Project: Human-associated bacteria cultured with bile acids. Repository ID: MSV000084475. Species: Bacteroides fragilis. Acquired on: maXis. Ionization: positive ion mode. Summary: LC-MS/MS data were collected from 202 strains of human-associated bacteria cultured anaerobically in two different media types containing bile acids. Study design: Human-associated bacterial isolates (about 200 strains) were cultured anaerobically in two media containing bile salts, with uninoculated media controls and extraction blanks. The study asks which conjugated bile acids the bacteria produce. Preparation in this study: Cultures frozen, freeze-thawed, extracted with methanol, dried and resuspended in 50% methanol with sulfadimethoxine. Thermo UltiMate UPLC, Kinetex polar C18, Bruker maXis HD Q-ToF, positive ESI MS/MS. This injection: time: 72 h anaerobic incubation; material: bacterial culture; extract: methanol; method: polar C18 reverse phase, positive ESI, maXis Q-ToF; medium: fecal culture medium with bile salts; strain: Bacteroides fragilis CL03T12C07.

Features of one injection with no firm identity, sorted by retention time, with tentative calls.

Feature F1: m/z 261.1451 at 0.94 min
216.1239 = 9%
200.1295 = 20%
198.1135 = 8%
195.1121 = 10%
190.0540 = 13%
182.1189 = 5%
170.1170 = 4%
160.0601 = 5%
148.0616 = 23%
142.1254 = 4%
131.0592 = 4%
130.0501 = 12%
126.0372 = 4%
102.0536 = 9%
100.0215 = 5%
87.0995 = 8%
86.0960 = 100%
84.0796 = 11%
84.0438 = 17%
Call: [M+H]+ of C11H20N2O5; a weak lead is Leu-Glu, CC(C)CC(N)C(=O)NC(CCC(=O)O)C(=O)O or something close to it. Class: Carboxylic acids and derivatives.
Peak assignments: m/z 84.0438 C4H6NO+ | m/z 86.0960 C5H12N+ | m/z 130.0501 C5H8NO3+ | m/z 160.0601 C6H10NO4+ | m/z 170.1170 C9H16NO2+ | m/z 195.1121 C10H15N2O2+
Structure candidates for C11H20N2O5 [M+H]+, most likely first: Isoleucylglutamate, CCC(C)C(N)C(=O)NC(CCC(=O)O)C(=O)O (4%) | Leu-Glu, CC(C)CC(N)C(=O)NC(CCC(=O)O)C(=O)O (4%) | Glu-Leu, CC(C)CC(NC(=O)C(N)CCC(=O)O)C(=O)O (4%) | not listed (88%)

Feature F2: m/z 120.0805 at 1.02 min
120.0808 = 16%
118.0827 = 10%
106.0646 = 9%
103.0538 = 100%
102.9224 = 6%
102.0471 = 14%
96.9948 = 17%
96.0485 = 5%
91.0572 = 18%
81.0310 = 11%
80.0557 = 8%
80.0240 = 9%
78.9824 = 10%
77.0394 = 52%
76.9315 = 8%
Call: Composition C8H10N+; not identified further. A better scan would help confirm this.
Peak assignments: m/z 77.0394 C6H5+ | m/z 102.0471 C8H6+• | m/z 103.0538 C8H7+ | m/z 106.0646 C7H8N+ | m/z 120.0808 C8H10N+ (precursor)

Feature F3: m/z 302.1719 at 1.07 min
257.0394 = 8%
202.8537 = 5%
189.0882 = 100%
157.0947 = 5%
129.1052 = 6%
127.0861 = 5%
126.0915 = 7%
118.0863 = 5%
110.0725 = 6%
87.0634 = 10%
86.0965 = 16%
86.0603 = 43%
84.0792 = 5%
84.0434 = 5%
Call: Composition C13H24N3O5+; not identified further. A better scan would help confirm this.

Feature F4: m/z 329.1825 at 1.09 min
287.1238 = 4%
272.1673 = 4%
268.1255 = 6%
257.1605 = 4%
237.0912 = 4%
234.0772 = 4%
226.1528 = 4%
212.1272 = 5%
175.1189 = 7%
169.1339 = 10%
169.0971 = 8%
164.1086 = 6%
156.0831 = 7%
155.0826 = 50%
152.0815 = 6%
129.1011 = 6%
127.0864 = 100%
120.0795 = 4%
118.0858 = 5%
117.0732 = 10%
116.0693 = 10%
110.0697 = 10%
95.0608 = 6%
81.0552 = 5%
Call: C14H25N4O5+; most likely C14H24N4O5 as [M+H]+. No structure assigned.
Peak assignments: m/z 95.0608 C5H7N2+ | m/z 118.0858 C5H12NO2+ | m/z 127.0864 C6H11N2O+ | m/z 152.0815 C7H10N3O+ | m/z 169.0971 C8H13N2O2+ | m/z 169.1339 C9H17N2O+ | m/z 175.1189 C6H15N4O2+ | m/z 212.1272 C11H18NO3+ | m/z 257.1605 C11H21N4O3+
Structure candidates for C14H24N4O5 [M+H]+, most likely first: Asn-Val-Pro, CC(C)C(NC(=O)C(N)CC(N)=O)C(=O)N1CCCC1C(=O)O (8%) | CC=C(NC(=O)C(NC(=O)C(N)CC(N)=O)C(C)C)C(=O)OC (in silico) (6%) | not listed (86%)

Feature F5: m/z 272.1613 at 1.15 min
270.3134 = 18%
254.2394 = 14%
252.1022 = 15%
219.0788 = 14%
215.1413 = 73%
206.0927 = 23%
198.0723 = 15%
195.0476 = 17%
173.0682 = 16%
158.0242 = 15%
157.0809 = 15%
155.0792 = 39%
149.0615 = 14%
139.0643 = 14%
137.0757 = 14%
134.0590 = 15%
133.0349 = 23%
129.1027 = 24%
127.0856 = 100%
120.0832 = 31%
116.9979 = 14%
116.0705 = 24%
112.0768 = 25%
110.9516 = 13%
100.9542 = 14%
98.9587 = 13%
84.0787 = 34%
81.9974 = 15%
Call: Composition C12H22N3O4+; not identified further. A better scan would help confirm this. Much of the strong signal is not assigned to this ion.

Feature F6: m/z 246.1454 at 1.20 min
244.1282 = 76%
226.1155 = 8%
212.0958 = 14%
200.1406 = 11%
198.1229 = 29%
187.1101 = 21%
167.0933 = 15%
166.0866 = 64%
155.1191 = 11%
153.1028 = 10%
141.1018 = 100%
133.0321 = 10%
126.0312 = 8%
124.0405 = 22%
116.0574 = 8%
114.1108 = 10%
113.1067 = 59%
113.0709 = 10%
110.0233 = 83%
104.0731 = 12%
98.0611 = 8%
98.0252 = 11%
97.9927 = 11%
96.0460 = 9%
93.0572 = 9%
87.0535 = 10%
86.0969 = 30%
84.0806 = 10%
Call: [M+H]+ of C10H19N3O4; a weak lead is Asn-Leu, CC(C)CC(NC(=O)C(N)CC(N)=O)C(=O)O or something close to it. Class: Carboxylic acids and derivatives.
Peak assignments: m/z 84.0806 C5H10N+ | m/z 86.0969 C5H12N+ | m/z 110.0233 C5H4NO2+ | m/z 113.0709 C5H9N2O+ | m/z 113.1067 C6H13N2+ | m/z 141.1018 C7H13N2O+ | m/z 153.1028 C8H13N2O+ | m/z 166.0866 C9H12NO2+ | m/z 167.0933 C9H13NO2+• | m/z 198.1229 C9H16N3O2+
Structure candidates for C10H19N3O4 [M+H]+, most likely first: Asn-Leu, CC(C)CC(NC(=O)C(N)CC(N)=O)C(=O)O (41%) | Asparaginyl-Isoleucine, CCC(C)C(NC(=O)C(N)CC(N)=O)C(=O)O (3%) | not listed (56%)

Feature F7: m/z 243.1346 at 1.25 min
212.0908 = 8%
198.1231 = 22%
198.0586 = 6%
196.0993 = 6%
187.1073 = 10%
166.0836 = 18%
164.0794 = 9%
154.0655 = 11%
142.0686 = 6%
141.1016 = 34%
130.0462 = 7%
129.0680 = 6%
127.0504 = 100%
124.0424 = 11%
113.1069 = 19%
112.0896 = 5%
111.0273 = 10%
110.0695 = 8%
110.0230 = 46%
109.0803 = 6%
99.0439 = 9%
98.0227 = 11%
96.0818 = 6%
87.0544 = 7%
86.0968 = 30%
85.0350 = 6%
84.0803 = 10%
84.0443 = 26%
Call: Best ion formula, uncertain: C11H19N2O4+.
Peak assignments: m/z 84.0443 C4H6NO+ | m/z 84.0803 C5H10N+ | m/z 86.0968 C5H12N+ | m/z 87.0544 C3H7N2O+ | m/z 98.0227 C4H4NO2+ | m/z 99.0439 C5H7O2+ | m/z 110.0230 C5H4NO2+ | m/z 113.1069 C6H13N2+ | m/z 127.0504 C5H7N2O2+ | m/z 141.1016 C7H13N2O+ | m/z 154.0655 C11H8N+ | m/z 187.1073 C8H15N2O3+ | m/z 212.0908 C10H14NO4+

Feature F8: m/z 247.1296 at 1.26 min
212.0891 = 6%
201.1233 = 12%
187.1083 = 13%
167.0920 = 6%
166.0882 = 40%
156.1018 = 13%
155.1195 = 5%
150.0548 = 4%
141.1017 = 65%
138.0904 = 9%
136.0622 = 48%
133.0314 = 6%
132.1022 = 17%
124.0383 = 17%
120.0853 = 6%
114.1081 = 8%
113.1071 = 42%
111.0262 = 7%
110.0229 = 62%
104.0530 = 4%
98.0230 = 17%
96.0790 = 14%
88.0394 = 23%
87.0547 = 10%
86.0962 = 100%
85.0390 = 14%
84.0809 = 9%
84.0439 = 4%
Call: [M+H]+ of C10H18N2O5; a weak lead is aspartylleucine, CC(C)CC(NC(=O)C(N)CC(=O)O)C(=O)O or something close to it. Class: Carboxylic acids and derivatives.
Peak assignments: m/z 84.0439 C4H6NO+ | m/z 84.0809 C5H10N+ | m/z 85.0390 C3H5N2O+ | m/z 86.0962 C5H12N+ | m/z 87.0547 C3H7N2O+ | m/z 88.0394 C3H6NO2+ | m/z 98.0230 C4H4NO2+ | m/z 110.0229 C5H4NO2+ | m/z 113.1071 C6H13N2+ | m/z 124.0383 C6H6NO2+ | m/z 132.1022 C6H14NO2+ | m/z 136.0622 C7H8N2O+• | m/z 138.0904 C8H12NO+ | m/z 141.1017 C7H13N2O+ | m/z 150.0548 C8H8NO2+ | m/z 156.1018 C8H14NO2+ | m/z 187.1083 C8H15N2O3+ | m/z 201.1233 C9H17N2O3+
Structure candidates for C10H18N2O5 [M+H]+, most likely first: aspartylleucine, CC(C)CC(NC(=O)C(N)CC(=O)O)C(=O)O (60%) | Asp-Ile, CCC(C)C(NC(=O)C(N)CC(=O)O)C(=O)O (8%) | not listed (32%)

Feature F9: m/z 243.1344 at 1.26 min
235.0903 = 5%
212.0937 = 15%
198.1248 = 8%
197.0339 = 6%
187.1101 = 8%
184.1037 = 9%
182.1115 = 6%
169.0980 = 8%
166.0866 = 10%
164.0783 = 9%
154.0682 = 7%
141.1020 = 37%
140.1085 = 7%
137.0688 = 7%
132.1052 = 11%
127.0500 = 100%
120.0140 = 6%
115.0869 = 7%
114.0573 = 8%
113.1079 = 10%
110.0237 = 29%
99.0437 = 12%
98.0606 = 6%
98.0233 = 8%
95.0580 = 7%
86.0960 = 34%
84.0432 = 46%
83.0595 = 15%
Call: Best ion formula, uncertain: C11H19N2O4+.
Peak assignments: m/z 83.0595 C4H7N2+ | m/z 86.0960 C5H12N+ | m/z 98.0233 C4H4NO2+ | m/z 98.0606 C5H8NO+ | m/z 99.0437 C5H7O2+ | m/z 110.0237 C5H4NO2+ | m/z 113.1079 C6H13N2+ | m/z 115.0869 C5H11N2O+ | m/z 127.0500 C5H7N2O2+ | m/z 141.1020 C7H13N2O+ | m/z 166.0866 C9H12NO2+

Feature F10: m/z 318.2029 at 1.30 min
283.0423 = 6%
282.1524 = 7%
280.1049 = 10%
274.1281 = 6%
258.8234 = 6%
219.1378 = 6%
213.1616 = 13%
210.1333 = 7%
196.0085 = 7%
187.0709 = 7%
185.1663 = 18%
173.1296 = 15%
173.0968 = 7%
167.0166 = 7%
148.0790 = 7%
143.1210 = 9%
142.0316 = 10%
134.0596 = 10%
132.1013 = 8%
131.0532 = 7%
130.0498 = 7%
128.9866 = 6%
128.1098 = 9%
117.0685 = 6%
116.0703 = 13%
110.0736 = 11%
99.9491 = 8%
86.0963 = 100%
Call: C14H28N3O5+; most likely C14H27N3O5 as [M+H]+. No structure assigned. A better scan would help confirm this.
Peak assignments: m/z 86.0963 C5H12N+ | m/z 116.0703 C5H10NO2+ | m/z 130.0498 C5H8NO3+ | m/z 132.1013 C6H14NO2+ | m/z 134.0596 C8H8NO+ | m/z 173.0968 C12H13O+ | m/z 187.0709 C7H11N2O4+ | m/z 210.1333 C8H20NO5+
Structure candidates for C14H27N3O5 [M+H]+, most likely first: Val-Leu-Ser, CC(C)CC(NC(=O)C(N)C(C)C)C(=O)NC(CO)C(=O)O (12%) | Leu-Ser-Val, CC(C)CC(N)C(=O)NC(CO)C(=O)NC(C(=O)O)C(C)C (10%) | Ser-Leu-Val, CC(C)CC(NC(=O)C(N)CO)C(=O)NC(C(=O)O)C(C)C (6%) | Ser-Ile-Val, CCC(C)C(NC(=O)C(N)CO)C(=O)NC(C(=O)O)C(C)C (5%) | Leu-Val-Ser, CC(C)CC(N)C(=O)NC(C(=O)NC(CO)C(=O)O)C(C)C (5%) | not listed (62%)

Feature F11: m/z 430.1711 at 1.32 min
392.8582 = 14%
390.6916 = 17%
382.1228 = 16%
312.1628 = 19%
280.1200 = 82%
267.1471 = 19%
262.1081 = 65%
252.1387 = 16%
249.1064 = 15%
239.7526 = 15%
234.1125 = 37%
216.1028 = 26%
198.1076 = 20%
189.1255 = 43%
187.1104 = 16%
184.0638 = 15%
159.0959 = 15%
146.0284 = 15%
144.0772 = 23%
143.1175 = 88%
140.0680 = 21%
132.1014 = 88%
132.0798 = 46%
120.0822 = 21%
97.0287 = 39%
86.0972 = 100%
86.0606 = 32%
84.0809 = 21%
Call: Composition C19H28NO10+; not identified further. A better scan would help confirm this.

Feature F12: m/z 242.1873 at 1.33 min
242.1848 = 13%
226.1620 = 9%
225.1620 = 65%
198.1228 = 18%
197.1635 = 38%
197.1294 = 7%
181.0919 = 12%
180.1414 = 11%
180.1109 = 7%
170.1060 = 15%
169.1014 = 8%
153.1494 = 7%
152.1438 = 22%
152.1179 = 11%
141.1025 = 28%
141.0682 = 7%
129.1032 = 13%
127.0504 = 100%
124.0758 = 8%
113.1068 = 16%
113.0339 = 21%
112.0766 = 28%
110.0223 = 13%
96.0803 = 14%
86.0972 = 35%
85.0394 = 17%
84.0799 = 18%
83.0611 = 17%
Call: Best ion formula, uncertain: C12H24N3O2+. A better scan would help confirm this.
Peak assignments: m/z 83.0611 C4H7N2+ | m/z 84.0799 C5H10N+ | m/z 85.0394 C3H5N2O+ | m/z 86.0972 C5H12N+ | m/z 96.0803 C6H10N+ | m/z 113.0339 C4H5N2O2+ | m/z 113.1068 C6H13N2+ | m/z 124.0758 C7H10NO+ | m/z 127.0504 C5H7N2O2+ | m/z 141.1025 C7H13N2O+ | m/z 152.1179 C8H14N3+ | m/z 152.1438 C10H18N+ | m/z 198.1228 C9H16N3O2+ | m/z 242.1848 C12H24N3O2+ (precursor)
Structure candidates, most likely first: H-Lys-Leu-OH, CC(C)CC(NC(=O)C(N)CCCCN)C(=O)O as [M+H-H2O]+ (28%) | 3-(4-aminobutyl)-6-(2-methylpropyl)piperazine-2,5-dione, CC(C)CC1NC(=O)C(CCCCN)NC1=O as [M+H]+ (5%) | not listed (67%)

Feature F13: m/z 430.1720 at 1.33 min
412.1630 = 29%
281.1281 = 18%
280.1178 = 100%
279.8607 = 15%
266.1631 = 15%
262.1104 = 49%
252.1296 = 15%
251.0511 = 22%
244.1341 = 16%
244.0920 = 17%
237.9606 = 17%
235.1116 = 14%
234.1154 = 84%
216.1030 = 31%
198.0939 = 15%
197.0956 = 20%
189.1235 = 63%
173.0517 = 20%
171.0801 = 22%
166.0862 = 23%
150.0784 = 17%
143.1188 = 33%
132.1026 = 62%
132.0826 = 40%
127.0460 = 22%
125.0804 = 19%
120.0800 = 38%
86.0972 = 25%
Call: Composition C19H28NO10+; not identified further. A better scan would help confirm this.

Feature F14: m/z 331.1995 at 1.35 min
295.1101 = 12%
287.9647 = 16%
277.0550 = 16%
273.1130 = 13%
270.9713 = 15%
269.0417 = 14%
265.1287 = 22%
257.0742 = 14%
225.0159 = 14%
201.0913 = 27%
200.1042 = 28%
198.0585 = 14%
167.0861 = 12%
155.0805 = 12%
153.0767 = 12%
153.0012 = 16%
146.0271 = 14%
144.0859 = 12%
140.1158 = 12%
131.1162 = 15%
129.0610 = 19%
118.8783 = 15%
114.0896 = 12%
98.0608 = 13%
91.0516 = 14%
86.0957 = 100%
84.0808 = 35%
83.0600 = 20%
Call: Best ion formula, uncertain: C14H27N4O5+. A better scan would help confirm this.

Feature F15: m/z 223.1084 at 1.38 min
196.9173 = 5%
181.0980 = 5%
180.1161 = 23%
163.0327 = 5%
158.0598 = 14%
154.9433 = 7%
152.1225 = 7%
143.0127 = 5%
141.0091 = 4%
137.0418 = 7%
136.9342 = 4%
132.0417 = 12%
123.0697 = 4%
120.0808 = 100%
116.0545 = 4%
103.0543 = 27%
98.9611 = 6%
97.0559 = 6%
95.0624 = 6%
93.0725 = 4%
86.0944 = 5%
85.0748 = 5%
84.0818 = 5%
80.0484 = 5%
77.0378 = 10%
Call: C11H15N2O3+; most likely C11H14N2O3 as [M+H]+. No structure assigned. Class: Carboxylic acids and derivatives.
Peak assignments: m/z 77.0378 C6H5+ | m/z 80.0484 C5H6N+ | m/z 103.0543 C8H7+ | m/z 120.0808 C8H10N+ | m/z 158.0598 C10H8NO+

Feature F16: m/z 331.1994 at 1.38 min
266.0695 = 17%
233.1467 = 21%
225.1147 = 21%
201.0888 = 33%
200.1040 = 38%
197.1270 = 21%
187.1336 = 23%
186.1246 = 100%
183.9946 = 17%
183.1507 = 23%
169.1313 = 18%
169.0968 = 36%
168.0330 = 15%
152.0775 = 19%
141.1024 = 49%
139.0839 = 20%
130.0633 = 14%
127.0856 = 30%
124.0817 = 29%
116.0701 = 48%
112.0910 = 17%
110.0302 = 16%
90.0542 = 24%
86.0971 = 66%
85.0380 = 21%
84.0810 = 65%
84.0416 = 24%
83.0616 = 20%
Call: C14H27N4O5+; most likely C14H26N4O5 as [M+H]+. No structure assigned. A better scan would help confirm this.
Peak assignments: m/z 84.0810 C5H10N+ | m/z 86.0971 C5H12N+ | m/z 90.0542 C3H8NO2+ | m/z 116.0701 C5H10NO2+ | m/z 127.0856 C6H11N2O+ | m/z 141.1024 C7H13N2O+ | m/z 169.0968 C8H13N2O2+ | m/z 187.1336 C10H19O3+ | m/z 201.0888 C11H11N3O+•

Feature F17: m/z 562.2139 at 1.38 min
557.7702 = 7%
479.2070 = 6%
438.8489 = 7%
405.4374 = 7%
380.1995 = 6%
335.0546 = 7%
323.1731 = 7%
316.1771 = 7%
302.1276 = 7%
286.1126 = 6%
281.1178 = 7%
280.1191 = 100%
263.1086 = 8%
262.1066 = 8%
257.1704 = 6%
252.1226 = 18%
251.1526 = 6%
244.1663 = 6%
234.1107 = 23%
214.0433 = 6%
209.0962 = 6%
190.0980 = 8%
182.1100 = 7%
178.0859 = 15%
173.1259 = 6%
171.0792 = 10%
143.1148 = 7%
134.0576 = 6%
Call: Best ion formula, uncertain: C24H36NO14+. A better scan would help confirm this.

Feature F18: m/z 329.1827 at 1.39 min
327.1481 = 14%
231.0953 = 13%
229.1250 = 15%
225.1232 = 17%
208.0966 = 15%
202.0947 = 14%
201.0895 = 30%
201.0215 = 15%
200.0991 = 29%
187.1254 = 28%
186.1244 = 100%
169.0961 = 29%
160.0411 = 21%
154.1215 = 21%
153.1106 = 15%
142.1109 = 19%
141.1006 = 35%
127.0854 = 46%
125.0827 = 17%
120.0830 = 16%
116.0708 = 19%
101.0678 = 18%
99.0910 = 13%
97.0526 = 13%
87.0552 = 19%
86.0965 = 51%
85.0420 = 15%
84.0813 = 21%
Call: C14H25N4O5+; most likely C14H24N4O5 as [M+H]+. No structure assigned. A better scan would help confirm this.
Peak assignments: m/z 84.0813 C5H10N+ | m/z 86.0965 C5H12N+ | m/z 87.0552 C3H7N2O+ | m/z 99.0910 C5H11N2+ | m/z 116.0708 C5H10NO2+ | m/z 125.0827 C5H9N4+ | m/z 169.0961 C8H13N2O2+ | m/z 186.1244 C8H16N3O2+ | m/z 201.0895 C11H11N3O+• | m/z 208.0966 C11H14NO3+ | m/z 225.1232 C11H17N2O3+
Structure candidates for C14H24N4O5 [M+H]+, most likely first: Asn-Val-Pro, CC(C)C(NC(=O)C(N)CC(N)=O)C(=O)N1CCCC1C(=O)O (38%) | not listed (62%)

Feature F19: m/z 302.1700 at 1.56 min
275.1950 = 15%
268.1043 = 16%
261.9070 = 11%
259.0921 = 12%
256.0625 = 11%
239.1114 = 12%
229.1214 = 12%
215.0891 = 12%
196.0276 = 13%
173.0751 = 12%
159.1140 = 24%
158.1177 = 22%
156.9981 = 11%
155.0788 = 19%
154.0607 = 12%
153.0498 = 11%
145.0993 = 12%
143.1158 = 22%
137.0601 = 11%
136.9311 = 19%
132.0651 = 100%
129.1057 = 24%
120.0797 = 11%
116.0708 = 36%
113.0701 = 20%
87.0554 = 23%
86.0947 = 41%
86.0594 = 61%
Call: Best ion formula, uncertain: C13H24N3O5+. A better scan would help confirm this.
Peak assignments: m/z 86.0594 C4H8NO+ | m/z 87.0554 C3H7N2O+ | m/z 113.0701 C5H9N2O+ | m/z 116.0708 C5H10NO2+ | m/z 120.0797 C8H10N+ | m/z 132.0651 C5H10NO3+ | m/z 137.0601 C8H9O2+ | m/z 153.0498 C3H9N2O5+ | m/z 154.0607 C6H8N3O2+ | m/z 158.1177 C8H16NO2+ | m/z 215.0891 C8H13N3O4+• | m/z 229.1214 C13H15N3O+•
Structure candidates for C13H23N3O5 [M+H]+, most likely first: CC(C)CC(NC(=O)CN)C(=O)N1CC(O)CC1C(=O)O (13%) | not listed (87%)
